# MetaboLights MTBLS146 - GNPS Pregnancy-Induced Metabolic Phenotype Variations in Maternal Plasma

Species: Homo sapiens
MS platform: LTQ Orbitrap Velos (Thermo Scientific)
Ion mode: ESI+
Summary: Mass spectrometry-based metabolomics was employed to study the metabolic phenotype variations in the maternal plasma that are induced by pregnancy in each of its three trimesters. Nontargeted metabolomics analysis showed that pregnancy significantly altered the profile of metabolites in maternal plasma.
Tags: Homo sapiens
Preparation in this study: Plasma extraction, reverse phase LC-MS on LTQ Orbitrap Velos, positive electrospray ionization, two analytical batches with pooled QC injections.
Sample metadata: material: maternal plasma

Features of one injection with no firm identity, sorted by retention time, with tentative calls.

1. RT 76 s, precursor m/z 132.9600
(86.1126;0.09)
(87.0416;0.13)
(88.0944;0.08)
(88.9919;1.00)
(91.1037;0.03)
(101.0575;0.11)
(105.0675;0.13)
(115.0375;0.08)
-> Likely inorganic or metal-containing ion. A better scan would help confirm this.

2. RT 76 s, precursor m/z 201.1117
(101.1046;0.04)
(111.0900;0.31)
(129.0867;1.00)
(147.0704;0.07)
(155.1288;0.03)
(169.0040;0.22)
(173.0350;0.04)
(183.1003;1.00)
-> Tentative composition C10H17O4+. A better scan would help confirm this. Much of the strong signal is not assigned to this ion.

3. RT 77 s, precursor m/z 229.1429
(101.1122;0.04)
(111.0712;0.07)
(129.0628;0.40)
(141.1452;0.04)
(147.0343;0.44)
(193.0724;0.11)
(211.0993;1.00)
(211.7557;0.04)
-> Tentative composition C12H21O4+. A better scan would help confirm this. Much of the strong signal is not assigned to this ion.

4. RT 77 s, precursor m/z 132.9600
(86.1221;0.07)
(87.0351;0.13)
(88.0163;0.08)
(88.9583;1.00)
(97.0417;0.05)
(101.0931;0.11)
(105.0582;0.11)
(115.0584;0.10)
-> Likely inorganic or metal-containing ion. A better scan would help confirm this.

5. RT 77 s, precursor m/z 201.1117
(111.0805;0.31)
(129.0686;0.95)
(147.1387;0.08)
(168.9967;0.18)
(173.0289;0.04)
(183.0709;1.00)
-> Tentative composition C10H17O4+. A better scan would help confirm this.
Fragment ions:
- 111.0805: C7H11O+ loss of C3H6O3
- 129.0686: C10H9+ loss of H8O4

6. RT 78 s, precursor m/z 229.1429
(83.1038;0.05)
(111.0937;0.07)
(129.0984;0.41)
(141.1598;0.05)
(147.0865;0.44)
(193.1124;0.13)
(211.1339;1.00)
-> Likely formula C12H20O4 ([M+H]+, ion C12H21O4+).
Fragment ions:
- 211.1339: C12H19O3+ loss of H2O

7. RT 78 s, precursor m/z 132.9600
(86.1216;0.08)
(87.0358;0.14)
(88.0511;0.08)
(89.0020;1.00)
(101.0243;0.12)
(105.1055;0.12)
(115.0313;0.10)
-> Likely inorganic or metal-containing ion. A better scan would help confirm this.

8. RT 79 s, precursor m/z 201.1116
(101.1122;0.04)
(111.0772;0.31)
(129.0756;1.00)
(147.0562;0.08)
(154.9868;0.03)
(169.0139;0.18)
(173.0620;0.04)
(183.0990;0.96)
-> Tentative composition C10H17O4+. A better scan would help confirm this. Much of the strong signal is not assigned to this ion.

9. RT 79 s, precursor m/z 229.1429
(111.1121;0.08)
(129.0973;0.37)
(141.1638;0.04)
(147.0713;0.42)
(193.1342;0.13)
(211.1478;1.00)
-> Tentative composition C12H21O4+. A better scan would help confirm this. Much of the strong signal is not assigned to this ion.

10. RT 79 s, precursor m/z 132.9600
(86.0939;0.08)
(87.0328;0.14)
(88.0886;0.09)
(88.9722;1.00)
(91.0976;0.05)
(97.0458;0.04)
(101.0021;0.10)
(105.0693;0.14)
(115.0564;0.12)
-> Likely inorganic or metal-containing ion. A better scan would help confirm this.

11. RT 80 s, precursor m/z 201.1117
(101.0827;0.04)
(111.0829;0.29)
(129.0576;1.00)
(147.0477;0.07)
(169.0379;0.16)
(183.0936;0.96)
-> Tentative composition C10H17O4+. A better scan would help confirm this. Much of the strong signal is not assigned to this ion.

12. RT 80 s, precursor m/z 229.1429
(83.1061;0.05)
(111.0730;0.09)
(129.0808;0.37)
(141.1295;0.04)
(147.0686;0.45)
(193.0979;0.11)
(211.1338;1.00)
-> Tentative composition C12H21O4+. A better scan would help confirm this.
Fragment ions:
- 211.1338: C12H19O3+ loss of H2O

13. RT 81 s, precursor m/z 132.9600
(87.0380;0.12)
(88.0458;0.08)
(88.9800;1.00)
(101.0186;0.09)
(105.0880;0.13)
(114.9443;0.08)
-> Likely inorganic or metal-containing ion. A better scan would help confirm this.

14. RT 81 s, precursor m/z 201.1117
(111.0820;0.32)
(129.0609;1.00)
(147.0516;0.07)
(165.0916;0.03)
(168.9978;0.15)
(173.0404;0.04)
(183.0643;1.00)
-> Tentative composition C10H17O4+. A better scan would help confirm this. Much of the strong signal is not assigned to this ion.

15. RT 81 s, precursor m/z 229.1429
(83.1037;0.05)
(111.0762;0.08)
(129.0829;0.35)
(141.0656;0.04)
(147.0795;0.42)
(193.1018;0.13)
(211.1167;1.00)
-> Tentative composition C12H21O4+. A better scan would help confirm this. Much of the strong signal is not assigned to this ion.

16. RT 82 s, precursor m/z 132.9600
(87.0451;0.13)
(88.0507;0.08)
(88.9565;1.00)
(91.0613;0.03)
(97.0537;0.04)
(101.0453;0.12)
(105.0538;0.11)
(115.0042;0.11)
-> Likely inorganic or metal-containing ion. A better scan would help confirm this.

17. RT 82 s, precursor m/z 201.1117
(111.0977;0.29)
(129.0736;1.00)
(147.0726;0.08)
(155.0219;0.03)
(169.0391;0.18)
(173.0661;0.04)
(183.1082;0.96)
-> Tentative composition C10H17O4+. A better scan would help confirm this. Much of the strong signal is not assigned to this ion.

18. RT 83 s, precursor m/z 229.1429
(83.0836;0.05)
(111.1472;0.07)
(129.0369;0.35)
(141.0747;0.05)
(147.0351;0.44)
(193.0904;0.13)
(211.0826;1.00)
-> Tentative composition C12H21O4+. A better scan would help confirm this. Much of the strong signal is not assigned to this ion.

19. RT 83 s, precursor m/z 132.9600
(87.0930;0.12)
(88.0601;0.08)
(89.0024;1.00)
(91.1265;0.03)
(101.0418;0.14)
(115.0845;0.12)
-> Likely inorganic or metal-containing ion. A better scan would help confirm this.
